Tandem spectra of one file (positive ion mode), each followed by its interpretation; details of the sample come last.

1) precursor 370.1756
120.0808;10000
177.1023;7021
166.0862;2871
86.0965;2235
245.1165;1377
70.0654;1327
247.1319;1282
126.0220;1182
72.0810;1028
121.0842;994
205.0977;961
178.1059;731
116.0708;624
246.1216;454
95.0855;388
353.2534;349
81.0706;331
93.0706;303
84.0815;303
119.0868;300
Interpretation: Tentatively Gly-Phe-Phe, NCC(=O)NC(Cc1ccccc1)C(=O)NC(Cc1ccccc1)C(=O)O or a related isomer (C20H23N3O4, [M+H]+). RT 168 s.
Candidates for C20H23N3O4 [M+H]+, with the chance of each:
- 0.65 Gly-Phe-Phe, NCC(=O)NC(Cc1ccccc1)C(=O)NC(Cc1ccccc1)C(=O)O
- 0.05 Phe-Gly-Phe, NC(Cc1ccccc1)C(=O)NCC(=O)NC(Cc1ccccc1)C(=O)O
- 0.30 something else
Peak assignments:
- 70.0654 C4H8N+
- 72.0810 C4H10N+
- 86.0965 C5H12N+
- 116.0708 C5H10NO2+
- 120.0808 C8H10N+
- 166.0862 C9H12NO2+
- 177.1023 C10H13N2O+
- 205.0977 C11H13N2O2+
- 245.1165 C15H17O3+
- 247.1319 C15H19O3+

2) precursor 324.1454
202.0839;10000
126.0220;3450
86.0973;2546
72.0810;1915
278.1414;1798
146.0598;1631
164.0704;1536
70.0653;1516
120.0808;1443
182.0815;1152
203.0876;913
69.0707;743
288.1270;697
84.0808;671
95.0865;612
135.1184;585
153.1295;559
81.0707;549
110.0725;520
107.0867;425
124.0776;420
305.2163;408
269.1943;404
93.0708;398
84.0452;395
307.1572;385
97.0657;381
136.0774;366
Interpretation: Tentative composition C13H26NO6S+. This scan alone may not settle the call. RT 166 s.
Peak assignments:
- 69.0707 C5H9+
- 70.0653 C4H8N+
- 72.0810 C4H10N+
- 81.0707 C6H9+
- 84.0808 C5H10N+
- 86.0973 C5H12N+
- 95.0865 C7H11+
- 120.0808 C8H10N+
- 126.0220 C2H8NO3S+
- 146.0598 C9H8NO+
- 164.0704 C9H10NO2+
- 278.1414 C12H24NO4S+ (CH2O2 lost)
- 288.1270 C13H22NO4S+ (2 H2O lost)

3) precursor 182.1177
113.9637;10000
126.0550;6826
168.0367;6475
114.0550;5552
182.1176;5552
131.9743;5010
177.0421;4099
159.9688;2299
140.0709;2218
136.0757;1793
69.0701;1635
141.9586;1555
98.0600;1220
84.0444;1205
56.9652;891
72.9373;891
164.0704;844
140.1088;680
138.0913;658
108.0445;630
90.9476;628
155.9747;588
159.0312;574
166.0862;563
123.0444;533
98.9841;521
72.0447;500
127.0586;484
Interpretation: Tentative composition C10H16NO2+. This scan alone may not settle the call. Some main peaks are unassigned, so the spectrum may be mixed. RT 170 s.

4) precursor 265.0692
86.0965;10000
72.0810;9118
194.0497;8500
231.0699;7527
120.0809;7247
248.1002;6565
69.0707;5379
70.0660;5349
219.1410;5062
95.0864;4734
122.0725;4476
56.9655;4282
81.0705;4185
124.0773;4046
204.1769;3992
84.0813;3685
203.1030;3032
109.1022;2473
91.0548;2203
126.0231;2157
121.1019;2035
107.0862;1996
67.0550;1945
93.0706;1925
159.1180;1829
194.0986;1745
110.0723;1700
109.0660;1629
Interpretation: By mass alone: 109.1022 C8H13+, 107.0862 C8H11+, 95.0864 C7H11+, 93.0706 C7H9+, 91.0548 C7H7+, 86.0965 C5H12N+, 84.0813 C5H10N+, 81.0705 C6H9+, 72.0810 C4H10N+, 70.0660 C4H8N+, 69.0707 C5H9+, 67.0550 C5H7+. Commonly read as 91.0548 (benzyl or tropylium), 86.0965 (leucine or isoleucine immonium), 84.0813 (lysine or pipecolate immonium), though other structures fit. Formula: undetermined. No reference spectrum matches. RT 170 s.

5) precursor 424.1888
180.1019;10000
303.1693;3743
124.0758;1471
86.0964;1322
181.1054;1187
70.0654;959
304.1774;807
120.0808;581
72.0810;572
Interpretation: By mass alone: 120.0808 C8H10N+, 86.0964 C5H12N+, 72.0810 C4H10N+, 70.0654 C4H8N+. Ranked ion formulas (unconfirmed): C20H30N3O5S+ 0.09. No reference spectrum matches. RT 169 s.

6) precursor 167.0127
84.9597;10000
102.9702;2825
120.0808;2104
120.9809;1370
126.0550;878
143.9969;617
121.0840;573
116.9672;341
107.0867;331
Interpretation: Reads as calcium adduct ion (CaC5H7N2O2+). This scan alone may not settle the call. RT 167 s.

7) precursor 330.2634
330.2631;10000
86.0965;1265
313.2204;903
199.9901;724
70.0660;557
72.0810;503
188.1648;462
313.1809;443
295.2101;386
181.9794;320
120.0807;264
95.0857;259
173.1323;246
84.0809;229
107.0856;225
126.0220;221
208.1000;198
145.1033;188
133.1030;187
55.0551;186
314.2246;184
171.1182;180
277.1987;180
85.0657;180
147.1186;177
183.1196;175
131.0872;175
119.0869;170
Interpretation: By mass alone: 120.0807 C8H10N+, 107.0856 C8H11+, 95.0857 C7H11+, 86.0965 C5H12N+, 85.0657 C5H9O+, 84.0809 C5H10N+, 72.0810 C4H10N+, 70.0660 C4H8N+, 55.0551 C4H7+. Commonly read as 120.0807 (phenylalanine immonium), 86.0965 (leucine or isoleucine immonium), 84.0809 (lysine or pipecolate immonium), though other structures fit. Formula: undetermined. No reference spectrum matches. RT 167 s.

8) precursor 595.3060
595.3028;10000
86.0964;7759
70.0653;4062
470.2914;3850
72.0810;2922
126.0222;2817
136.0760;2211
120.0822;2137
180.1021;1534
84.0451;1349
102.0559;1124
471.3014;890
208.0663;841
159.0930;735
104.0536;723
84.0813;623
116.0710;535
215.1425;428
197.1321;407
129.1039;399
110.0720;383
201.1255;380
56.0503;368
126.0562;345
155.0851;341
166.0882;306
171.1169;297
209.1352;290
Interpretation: By mass alone: 116.0710 C5H10NO2+, 102.0559 C4H8NO2+, 86.0964 C5H12N+, 84.0813 C5H10N+, 84.0451 C4H6NO+, 72.0810 C4H10N+, 70.0653 C4H8N+. Commonly read as 86.0964 (leucine or isoleucine immonium), 84.0451 (glutamate or glutamine fragment), 70.0653 (proline immonium), though other structures fit. Formula: undetermined. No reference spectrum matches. RT 168 s.

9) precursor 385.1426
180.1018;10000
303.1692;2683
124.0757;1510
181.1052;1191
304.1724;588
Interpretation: Ranked ion formulas (unconfirmed): C17H25N2O6S+ 0.22. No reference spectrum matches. RT 166 s.

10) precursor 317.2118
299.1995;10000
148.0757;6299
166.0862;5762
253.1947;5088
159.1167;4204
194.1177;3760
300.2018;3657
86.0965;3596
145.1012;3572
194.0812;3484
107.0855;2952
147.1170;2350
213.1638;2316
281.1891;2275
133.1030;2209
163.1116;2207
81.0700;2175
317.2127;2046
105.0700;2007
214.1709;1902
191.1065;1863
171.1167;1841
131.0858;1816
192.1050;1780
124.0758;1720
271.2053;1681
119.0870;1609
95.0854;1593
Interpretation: Precursor loses CH2O2 to 271.2053, CH2O2 + H2O to 253.1947. By mass alone: 171.1167 C13H15+, 159.1167 C12H15+, 147.1170 C11H15+, 145.1012 C11H13+, 131.0858 C10H11+, 107.0855 C8H11+, 105.0700 C8H9+, 95.0854 C7H11+, 86.0965 C5H12N+, 81.0700 C6H9+. Commonly read as 86.0965 (leucine or isoleucine immonium), though other structures fit. Formula: undetermined. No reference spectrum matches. RT 170 s.

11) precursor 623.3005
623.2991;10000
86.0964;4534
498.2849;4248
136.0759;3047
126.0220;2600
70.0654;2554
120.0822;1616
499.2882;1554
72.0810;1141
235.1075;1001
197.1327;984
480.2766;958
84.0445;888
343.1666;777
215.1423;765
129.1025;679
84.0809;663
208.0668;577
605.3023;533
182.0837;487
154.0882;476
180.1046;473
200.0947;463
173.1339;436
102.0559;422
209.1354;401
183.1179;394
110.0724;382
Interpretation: By mass alone: 102.0559 C4H8NO2+, 86.0964 C5H12N+, 84.0809 C5H10N+, 84.0445 C4H6NO+, 72.0810 C4H10N+, 70.0654 C4H8N+. Commonly read as 86.0964 (leucine or isoleucine immonium), 84.0445 (glutamate or glutamine fragment), 70.0654 (proline immonium), though other structures fit. Formula: undetermined. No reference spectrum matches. RT 167 s.

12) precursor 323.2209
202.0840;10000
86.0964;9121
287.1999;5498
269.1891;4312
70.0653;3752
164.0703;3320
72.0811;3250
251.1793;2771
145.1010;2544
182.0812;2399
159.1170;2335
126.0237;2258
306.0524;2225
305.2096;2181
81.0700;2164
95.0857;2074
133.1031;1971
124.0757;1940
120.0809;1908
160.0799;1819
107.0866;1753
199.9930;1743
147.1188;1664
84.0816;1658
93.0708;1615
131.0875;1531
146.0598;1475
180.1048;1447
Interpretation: Precursor loses H2O to 305.2096, 2 H2O to 287.1999, 3 H2O to 269.1891. By mass alone: 159.1170 C12H15+, 145.1010 C11H13+, 120.0809 C8H10N+, 107.0866 C8H11+, 95.0857 C7H11+, 93.0708 C7H9+, 86.0964 C5H12N+, 84.0816 C5H10N+, 81.0700 C6H9+, 72.0811 C4H10N+, 70.0653 C4H8N+. Commonly read as 120.0809 (phenylalanine immonium), 86.0964 (leucine or isoleucine immonium), 84.0816 (lysine or pipecolate immonium), though other structures fit. Formula: undetermined. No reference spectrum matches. RT 171 s.

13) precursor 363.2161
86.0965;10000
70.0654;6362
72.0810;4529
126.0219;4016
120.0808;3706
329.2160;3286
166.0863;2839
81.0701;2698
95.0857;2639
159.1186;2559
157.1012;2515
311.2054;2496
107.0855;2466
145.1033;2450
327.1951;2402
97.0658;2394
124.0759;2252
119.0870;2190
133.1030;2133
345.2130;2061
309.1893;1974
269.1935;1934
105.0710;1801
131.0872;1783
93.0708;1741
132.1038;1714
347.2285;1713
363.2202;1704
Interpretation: Precursor loses 2 H2O to 327.1951. By mass alone: 157.1012 C12H13+, 120.0808 C8H10N+, 107.0855 C8H11+, 105.0710 C8H9+, 97.0658 C6H9O+, 95.0857 C7H11+, 93.0708 C7H9+, 86.0965 C5H12N+, 81.0701 C6H9+, 72.0810 C4H10N+, 70.0654 C4H8N+. Commonly read as 120.0808 (phenylalanine immonium), 86.0965 (leucine or isoleucine immonium), 70.0654 (proline immonium), though other structures fit. Formula: undetermined. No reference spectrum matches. RT 169 s.

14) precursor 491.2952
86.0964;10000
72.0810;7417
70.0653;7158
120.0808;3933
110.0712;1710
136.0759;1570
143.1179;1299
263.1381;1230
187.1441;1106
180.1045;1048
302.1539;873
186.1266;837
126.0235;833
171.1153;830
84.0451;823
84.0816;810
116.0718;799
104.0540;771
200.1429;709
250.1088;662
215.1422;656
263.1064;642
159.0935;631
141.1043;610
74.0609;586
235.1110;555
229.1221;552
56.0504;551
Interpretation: By mass alone: 120.0808 C8H10N+, 86.0964 C5H12N+, 84.0816 C5H10N+, 84.0451 C4H6NO+, 74.0609 C3H8NO+, 72.0810 C4H10N+, 70.0653 C4H8N+, 56.0504 C3H6N+. Commonly read as 120.0808 (phenylalanine immonium), 86.0964 (leucine or isoleucine immonium), 70.0653 (proline immonium), though other structures fit. Formula: undetermined. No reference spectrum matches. RT 168 s.

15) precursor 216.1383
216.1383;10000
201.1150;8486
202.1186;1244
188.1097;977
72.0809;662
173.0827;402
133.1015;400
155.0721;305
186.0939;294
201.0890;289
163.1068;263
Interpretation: Likely formula C14H17NO ([M+H]+, ion C14H18NO+). RT 166 s.
Candidates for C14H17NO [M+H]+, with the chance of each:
- 0.06 6-methoxy-4a-methyl-1,2,3,4-tetrahydrocarbazole, COc1ccc2c(c1)C1(C)CCCCC1=N2
- 0.05 7-methoxy-9-methyl-1,2,3,4-tetrahydrocarbazole, COc1ccc2c3c(n(C)c2c1)CCCC3
- 0.05 8-methoxy-5-methyl-2,3,4,9-tetrahydro-1H-carbazole, COc1ccc(C)c2c3c([nH]c12)CCCC3
- 0.04 COc1cc2c3c(c1)c(C)c(C)n3CCC2
- 0.04 8-methoxy-9-methyl-1,2,3,4-tetrahydrocarbazole, COc1cccc2c3c(n(C)c12)CCCC3
- 0.76 something else
Peak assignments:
- 72.0809 C4H10N+
- 133.1015 C10H13+ (C4H5NO lost)
- 201.1150 C13H15NO+•
- 216.1383 precursor

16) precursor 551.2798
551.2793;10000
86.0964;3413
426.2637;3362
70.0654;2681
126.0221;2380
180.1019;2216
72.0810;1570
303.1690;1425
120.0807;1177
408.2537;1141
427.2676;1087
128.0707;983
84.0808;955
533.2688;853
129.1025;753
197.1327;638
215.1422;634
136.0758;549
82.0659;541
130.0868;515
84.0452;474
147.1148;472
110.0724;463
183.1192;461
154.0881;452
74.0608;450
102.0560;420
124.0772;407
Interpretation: Precursor loses H2O to 533.2688. By mass alone: 130.0868 C6H12NO2+, 120.0807 C8H10N+, 102.0560 C4H8NO2+, 86.0964 C5H12N+, 84.0808 C5H10N+, 84.0452 C4H6NO+, 82.0659 C5H8N+, 74.0608 C3H8NO+, 72.0810 C4H10N+, 70.0654 C4H8N+. Commonly read as 120.0807 (phenylalanine immonium), 86.0964 (leucine or isoleucine immonium), 84.0808 (lysine or pipecolate immonium), though other structures fit. Ranked ion formulas (unconfirmed): C24H43N2O12+ 0.22. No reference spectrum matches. RT 167 s.

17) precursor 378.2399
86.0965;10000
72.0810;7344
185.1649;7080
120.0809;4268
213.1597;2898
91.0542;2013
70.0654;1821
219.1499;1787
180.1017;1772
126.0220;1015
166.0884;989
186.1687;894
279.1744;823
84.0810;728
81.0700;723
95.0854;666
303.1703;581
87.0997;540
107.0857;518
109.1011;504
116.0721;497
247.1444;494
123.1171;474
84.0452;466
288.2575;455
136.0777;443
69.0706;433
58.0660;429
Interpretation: Tentatively Val-Ile-Phe, CCC(C)C(NC(=O)C(N)C(C)C)C(=O)NC(Cc1ccccc1)C(=O)O or a related isomer (C20H31N3O4, [M+H]+). Class: Polypeptides. RT 168 s.
Candidates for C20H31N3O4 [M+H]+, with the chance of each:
- 0.19 Val-Leu-Phe, CC(C)CC(NC(=O)C(N)C(C)C)C(=O)NC(Cc1ccccc1)C(=O)O
- 0.08 Val-Ile-Phe, CCC(C)C(NC(=O)C(N)C(C)C)C(=O)NC(Cc1ccccc1)C(=O)O
- 0.73 something else
Peak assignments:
- 58.0660 C3H8N+
- 69.0706 C5H9+
- 70.0654 C4H8N+
- 72.0810 C4H10N+
- 81.0700 C6H9+
- 84.0452 C4H6NO+
- 84.0810 C5H10N+
- 86.0965 C5H12N+
- 91.0542 C7H7+
- 95.0854 C7H11+
- 107.0857 C8H11+
- 109.1011 C8H13+
- 120.0809 C8H10N+
- 123.1171 C9H15+
- 180.1017 C10H14NO2+
- 185.1649 C10H21N2O+
- 213.1597 C11H21N2O2+
- 219.1499 C13H19N2O+
- 247.1444 C14H19N2O2+
- 303.1703 C17H23N2O3+ (C3H9NO lost)

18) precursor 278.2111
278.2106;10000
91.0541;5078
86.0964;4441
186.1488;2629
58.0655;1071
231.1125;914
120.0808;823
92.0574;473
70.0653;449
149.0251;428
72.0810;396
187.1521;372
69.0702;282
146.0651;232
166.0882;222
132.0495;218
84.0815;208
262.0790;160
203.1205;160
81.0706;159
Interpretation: Likely formula C17H28NO2 ([M]+, ion C17H28NO2+). RT 166 s.
Candidates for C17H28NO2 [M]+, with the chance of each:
- 0.17 C[N+](C)(CCCCCCCC(=O)O)Cc1ccccc1 (in silico)
- 0.83 something else
Peak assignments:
- 58.0655 C3H8N+
- 69.0702 C5H9+
- 70.0653 C4H8N+
- 72.0810 C4H10N+
- 84.0815 C5H10N+
- 86.0964 C5H12N+
- 91.0541 C7H7+
- 120.0808 C8H10N+
- 186.1488 C10H20NO2+ (C7H8 lost)
- 278.2106 precursor

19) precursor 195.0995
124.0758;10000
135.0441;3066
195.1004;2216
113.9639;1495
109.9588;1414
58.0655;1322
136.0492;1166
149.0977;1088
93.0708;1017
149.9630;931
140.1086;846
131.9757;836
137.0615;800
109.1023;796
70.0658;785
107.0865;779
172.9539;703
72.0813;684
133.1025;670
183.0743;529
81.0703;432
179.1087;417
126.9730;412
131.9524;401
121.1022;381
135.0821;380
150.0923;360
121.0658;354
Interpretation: Likely formula C11H14O3 ([M+H]+, ion C11H15O3+). Some main peaks are unassigned, so the spectrum may be mixed. RT 170 s.

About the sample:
Sample origin: Mus musculus
MS platform: Q-Exactive
Study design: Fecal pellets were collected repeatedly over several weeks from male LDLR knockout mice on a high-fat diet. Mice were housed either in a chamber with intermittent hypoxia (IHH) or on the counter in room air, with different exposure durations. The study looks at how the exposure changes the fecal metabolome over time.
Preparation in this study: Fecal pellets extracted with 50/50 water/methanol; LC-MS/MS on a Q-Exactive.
Genotype: LDLR knockout
Material: feces
Treatment: room air control
Cage: 12
Medium: high-fat diet
Dose: 4 weeks
Extract: 50/50 water/methanol
Time: collection 8
Setting: On counter
Latitude and longitude as deposited: 32.84 N, 117.26 W
Study: Mouse Fecal Metabolites
